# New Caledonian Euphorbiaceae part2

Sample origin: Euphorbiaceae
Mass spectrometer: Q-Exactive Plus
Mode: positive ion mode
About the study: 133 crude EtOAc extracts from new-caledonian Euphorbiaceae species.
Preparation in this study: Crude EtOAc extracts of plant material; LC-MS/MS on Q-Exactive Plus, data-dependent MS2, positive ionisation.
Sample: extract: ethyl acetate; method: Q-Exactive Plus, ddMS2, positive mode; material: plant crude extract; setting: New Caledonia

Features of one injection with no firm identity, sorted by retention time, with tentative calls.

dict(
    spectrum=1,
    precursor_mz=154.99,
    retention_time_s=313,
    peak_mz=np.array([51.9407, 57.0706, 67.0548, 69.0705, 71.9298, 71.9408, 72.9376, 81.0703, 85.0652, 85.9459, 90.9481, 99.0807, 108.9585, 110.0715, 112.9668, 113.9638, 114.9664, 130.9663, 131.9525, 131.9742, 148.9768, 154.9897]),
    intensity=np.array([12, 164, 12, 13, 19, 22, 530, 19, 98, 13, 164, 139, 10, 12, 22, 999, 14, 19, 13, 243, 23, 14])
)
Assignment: Reads as inorganic or metal-containing ion.

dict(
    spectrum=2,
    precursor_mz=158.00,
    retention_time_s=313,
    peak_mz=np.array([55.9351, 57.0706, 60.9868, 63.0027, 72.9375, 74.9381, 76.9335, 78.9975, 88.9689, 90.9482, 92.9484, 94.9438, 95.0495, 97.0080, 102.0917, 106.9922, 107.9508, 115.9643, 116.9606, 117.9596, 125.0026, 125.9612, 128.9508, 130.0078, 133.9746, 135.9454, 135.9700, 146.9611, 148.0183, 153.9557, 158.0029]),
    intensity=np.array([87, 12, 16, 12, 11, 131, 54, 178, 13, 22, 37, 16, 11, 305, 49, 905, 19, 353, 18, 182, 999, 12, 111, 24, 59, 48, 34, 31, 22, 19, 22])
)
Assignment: Reads as inorganic or metal-containing ion. A better scan would help confirm this.

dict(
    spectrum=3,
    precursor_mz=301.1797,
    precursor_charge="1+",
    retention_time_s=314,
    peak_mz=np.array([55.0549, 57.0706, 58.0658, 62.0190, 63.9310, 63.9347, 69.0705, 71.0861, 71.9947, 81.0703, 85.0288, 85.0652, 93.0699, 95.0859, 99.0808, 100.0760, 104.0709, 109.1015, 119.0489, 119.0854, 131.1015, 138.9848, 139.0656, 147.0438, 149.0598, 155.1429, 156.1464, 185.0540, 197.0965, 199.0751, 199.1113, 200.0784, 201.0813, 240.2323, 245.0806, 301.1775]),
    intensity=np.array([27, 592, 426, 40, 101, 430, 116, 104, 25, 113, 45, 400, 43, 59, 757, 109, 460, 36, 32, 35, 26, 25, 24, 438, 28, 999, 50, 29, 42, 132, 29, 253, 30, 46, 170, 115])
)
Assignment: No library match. No confident formula. Low-mass fragments fit 100.0760 C5H10NO+, 99.0808 C6H11O+, 95.0859 C7H11+, 85.0652 C5H9O+, 81.0703 C6H9+, 71.0861 C5H11+, 69.0705 C5H9+, 58.0658 C3H8N+, 57.0706 C4H9+.

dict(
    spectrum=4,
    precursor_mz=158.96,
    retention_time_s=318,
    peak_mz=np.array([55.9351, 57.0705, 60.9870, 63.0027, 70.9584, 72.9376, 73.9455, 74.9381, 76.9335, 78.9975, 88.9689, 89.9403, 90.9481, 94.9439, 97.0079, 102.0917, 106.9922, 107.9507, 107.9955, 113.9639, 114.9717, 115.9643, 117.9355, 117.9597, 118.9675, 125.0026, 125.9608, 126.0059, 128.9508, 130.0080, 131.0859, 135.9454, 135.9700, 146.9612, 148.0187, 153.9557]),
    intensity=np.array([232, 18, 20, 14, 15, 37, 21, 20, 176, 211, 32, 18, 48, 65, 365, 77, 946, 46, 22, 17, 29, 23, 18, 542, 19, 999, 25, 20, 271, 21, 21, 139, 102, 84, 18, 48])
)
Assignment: Probably not a sample metabolite as such: calcium adduct ion, CaC4H2NO2Na+.

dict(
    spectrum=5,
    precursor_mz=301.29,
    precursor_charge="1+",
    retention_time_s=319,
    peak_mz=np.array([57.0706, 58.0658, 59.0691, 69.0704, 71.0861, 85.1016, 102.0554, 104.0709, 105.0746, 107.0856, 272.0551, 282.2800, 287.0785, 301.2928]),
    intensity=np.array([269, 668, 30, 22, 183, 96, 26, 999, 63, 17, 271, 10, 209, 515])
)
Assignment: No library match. No confident formula. Low-mass fragments fit 85.1016 C6H13+, 71.0861 C5H11+, 58.0658 C3H8N+, 57.0706 C4H9+.

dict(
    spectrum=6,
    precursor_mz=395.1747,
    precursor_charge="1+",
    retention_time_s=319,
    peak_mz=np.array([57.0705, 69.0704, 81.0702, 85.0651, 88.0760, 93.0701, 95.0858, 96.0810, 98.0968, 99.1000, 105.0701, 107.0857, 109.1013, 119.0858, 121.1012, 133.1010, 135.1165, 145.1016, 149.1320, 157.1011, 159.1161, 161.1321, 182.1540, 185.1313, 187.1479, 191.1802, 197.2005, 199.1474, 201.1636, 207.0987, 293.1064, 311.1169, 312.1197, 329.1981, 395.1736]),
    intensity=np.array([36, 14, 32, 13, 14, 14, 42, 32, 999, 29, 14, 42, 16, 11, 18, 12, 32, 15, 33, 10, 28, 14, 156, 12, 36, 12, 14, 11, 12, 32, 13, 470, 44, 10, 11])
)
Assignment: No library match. No confident formula. Low-mass fragments fit 98.0968 C6H12N+.

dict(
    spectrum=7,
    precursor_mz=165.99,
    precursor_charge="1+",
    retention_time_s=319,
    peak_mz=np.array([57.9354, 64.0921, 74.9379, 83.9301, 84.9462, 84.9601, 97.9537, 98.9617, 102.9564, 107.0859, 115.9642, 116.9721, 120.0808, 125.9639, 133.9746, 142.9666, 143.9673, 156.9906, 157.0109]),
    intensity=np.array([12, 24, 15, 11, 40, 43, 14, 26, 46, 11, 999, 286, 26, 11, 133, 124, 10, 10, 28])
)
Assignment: Reads as inorganic or metal-containing ion.

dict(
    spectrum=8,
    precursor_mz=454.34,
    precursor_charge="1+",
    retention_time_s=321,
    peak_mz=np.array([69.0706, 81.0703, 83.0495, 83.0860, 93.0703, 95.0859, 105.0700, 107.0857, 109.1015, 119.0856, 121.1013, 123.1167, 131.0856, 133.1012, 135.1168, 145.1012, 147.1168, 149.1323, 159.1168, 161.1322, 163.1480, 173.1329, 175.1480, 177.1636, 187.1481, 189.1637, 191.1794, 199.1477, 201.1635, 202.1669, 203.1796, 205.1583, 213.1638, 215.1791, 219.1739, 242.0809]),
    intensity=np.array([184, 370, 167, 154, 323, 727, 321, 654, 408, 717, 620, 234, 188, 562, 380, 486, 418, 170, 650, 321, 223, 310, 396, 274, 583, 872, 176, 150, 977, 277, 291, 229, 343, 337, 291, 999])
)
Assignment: Ion C30H45O3+, likely [M+H]+ of C30H44O3; structure open. What was isolated is the M+1 isotope of that ion.

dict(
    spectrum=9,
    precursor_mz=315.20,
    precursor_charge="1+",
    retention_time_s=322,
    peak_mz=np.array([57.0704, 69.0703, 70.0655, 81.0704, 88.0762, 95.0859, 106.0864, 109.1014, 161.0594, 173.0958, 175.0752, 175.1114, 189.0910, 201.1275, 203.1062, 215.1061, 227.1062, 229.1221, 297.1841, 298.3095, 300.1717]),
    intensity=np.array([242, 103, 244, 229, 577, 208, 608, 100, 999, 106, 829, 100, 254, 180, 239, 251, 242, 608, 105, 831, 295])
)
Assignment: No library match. No confident formula. Low-mass fragments fit 109.1014 C8H13+, 106.0864 C4H12NO2+, 95.0859 C7H11+, 88.0762 C4H10NO+, 81.0704 C6H9+, 70.0655 C4H8N+, 69.0703 C5H9+, 57.0704 C4H9+. Possible markers: 70.0655 (proline immonium).

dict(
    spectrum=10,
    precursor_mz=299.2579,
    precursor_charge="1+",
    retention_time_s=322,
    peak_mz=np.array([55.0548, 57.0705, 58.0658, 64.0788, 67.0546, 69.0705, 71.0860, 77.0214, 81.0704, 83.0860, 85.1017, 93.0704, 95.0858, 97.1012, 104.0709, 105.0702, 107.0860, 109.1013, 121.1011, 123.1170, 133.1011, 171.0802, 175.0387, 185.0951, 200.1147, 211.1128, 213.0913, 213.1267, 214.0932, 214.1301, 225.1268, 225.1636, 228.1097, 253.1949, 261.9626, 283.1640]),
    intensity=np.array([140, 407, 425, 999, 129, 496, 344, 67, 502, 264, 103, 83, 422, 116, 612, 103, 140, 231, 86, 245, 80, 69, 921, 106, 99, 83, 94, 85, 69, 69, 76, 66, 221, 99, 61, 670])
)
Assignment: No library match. No confident formula. Low-mass fragments fit 123.1170 C9H15+, 109.1013 C8H13+, 97.1012 C7H13+, 95.0858 C7H11+, 93.0704 C7H9+, 85.1017 C6H13+, 83.0860 C6H11+, 81.0704 C6H9+, 71.0860 C5H11+, 69.0705 C5H9+, 67.0546 C5H7+, 58.0658 C3H8N+, 57.0705 C4H9+, 55.0548 C4H7+.

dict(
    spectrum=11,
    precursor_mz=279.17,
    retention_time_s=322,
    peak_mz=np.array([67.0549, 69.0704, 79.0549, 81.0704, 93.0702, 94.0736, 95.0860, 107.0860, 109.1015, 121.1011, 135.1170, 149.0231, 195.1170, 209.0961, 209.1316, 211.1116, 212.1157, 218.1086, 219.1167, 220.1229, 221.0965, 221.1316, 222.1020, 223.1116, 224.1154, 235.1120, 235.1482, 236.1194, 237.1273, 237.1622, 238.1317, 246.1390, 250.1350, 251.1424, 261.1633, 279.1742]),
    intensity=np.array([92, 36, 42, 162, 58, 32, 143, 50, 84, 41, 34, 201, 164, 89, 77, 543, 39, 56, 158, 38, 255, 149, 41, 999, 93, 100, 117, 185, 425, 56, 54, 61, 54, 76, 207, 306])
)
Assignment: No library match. No confident formula. Low-mass fragments fit 109.1015 C8H13+, 95.0860 C7H11+, 93.0702 C7H9+, 81.0704 C6H9+, 67.0549 C5H7+.

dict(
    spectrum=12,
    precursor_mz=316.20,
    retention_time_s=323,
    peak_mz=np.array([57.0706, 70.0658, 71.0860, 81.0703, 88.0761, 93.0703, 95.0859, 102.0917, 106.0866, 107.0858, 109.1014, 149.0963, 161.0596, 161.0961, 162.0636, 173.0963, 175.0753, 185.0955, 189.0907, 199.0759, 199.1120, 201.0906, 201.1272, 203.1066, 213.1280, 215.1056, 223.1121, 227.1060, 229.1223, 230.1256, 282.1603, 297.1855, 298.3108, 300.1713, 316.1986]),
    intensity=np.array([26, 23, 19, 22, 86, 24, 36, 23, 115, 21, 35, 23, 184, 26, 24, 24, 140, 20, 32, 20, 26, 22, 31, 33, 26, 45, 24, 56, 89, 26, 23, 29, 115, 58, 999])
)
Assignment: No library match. No confident formula. Low-mass fragments fit 149.0963 C10H13O+, 109.1014 C8H13+, 107.0858 C8H11+, 106.0866 C4H12NO2+, 102.0917 C5H12NO+, 95.0859 C7H11+, 93.0703 C7H9+, 88.0761 C4H10NO+, 81.0703 C6H9+, 71.0860 C5H11+, 70.0658 C4H8N+, 57.0706 C4H9+.

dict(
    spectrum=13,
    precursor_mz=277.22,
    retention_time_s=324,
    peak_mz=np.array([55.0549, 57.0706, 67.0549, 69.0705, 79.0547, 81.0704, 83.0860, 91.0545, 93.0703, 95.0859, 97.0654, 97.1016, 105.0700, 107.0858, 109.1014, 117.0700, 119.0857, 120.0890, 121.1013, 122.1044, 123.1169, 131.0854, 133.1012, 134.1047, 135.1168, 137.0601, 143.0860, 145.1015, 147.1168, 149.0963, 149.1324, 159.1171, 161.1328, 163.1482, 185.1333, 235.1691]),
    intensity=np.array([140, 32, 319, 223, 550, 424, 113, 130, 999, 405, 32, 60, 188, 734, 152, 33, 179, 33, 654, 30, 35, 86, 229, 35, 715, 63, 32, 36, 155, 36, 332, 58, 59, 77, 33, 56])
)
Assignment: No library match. No confident formula. Low-mass fragments fit 69.0705 C5H9+, 67.0549 C5H7+, 55.0549 C4H7+.

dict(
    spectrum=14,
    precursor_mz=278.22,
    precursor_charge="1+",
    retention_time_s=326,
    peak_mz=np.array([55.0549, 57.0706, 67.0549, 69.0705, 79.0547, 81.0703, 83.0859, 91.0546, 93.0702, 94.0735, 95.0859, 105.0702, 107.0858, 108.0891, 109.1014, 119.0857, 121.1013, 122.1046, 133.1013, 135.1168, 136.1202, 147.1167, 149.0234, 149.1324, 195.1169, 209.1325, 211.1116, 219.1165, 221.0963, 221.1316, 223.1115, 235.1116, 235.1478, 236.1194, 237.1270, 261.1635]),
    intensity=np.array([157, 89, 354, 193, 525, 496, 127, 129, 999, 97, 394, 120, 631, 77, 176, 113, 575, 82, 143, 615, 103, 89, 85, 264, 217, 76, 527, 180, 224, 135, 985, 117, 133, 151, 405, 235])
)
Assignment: A weak lead: FA 18:3;O, C18H30O3, [M+H-H2O]+. What was isolated is the M+1 isotope of that ion.

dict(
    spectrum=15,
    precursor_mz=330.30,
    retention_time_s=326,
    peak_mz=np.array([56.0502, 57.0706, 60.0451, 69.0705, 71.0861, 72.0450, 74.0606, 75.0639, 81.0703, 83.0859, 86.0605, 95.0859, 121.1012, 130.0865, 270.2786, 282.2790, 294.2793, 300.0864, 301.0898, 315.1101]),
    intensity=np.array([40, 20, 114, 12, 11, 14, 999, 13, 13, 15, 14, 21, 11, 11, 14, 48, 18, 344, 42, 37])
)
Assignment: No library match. No confident formula. Low-mass fragments fit 74.0606 C3H8NO+, 60.0451 C2H6NO+.

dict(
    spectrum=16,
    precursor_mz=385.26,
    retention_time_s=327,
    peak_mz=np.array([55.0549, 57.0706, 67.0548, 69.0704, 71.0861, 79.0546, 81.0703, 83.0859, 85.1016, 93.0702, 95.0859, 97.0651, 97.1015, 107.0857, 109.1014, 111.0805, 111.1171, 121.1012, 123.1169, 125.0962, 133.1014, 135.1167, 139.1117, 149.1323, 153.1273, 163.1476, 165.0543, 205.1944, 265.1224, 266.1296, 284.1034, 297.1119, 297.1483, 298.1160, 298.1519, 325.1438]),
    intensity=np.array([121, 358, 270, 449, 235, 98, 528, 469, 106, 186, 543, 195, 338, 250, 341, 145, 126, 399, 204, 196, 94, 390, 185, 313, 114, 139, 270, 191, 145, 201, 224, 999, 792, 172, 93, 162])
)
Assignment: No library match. No confident formula. Low-mass fragments fit 153.1273 C10H17O+, 149.1323 C11H17+, 139.1117 C9H15O+, 135.1167 C10H15+, 133.1014 C10H13+, 125.0962 C8H13O+, 123.1169 C9H15+, 121.1012 C9H13+, 111.1171 C8H15+, 111.0805 C7H11O+, 109.1014 C8H13+, 107.0857 C8H11+, 97.1015 C7H13+, 97.0651 C6H9O+, 95.0859 C7H11+, 93.0702 C7H9+, 85.1016 C6H13+, 83.0859 C6H11+, 81.0703 C6H9+, 79.0546 C6H7+, 71.0861 C5H11+, 69.0704 C5H9+, 67.0548 C5H7+, 57.0706 C4H9+, 55.0549 C4H7+.
